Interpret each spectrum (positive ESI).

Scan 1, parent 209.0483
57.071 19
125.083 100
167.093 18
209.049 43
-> Reads as siloxane background ion. This scan alone may not settle the call. tR 0.1 min.

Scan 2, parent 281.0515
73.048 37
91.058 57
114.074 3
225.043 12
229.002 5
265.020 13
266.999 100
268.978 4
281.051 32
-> Reads as siloxane background ion. tR 0.2 min.

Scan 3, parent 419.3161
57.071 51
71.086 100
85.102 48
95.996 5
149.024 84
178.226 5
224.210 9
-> Fragments with one fitting formula: 149.024 C8H5O3+, 85.102 C6H13+. tR 0.2 min.

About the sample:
Acquired on: Q Exactive HF
Study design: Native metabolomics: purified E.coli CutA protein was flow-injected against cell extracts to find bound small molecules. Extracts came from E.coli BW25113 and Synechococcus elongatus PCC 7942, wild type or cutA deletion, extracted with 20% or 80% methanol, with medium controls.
Treatment: CutA protein flow injection
Run type: medium control
Medium: BG11
Extract: 80% methanol
Title: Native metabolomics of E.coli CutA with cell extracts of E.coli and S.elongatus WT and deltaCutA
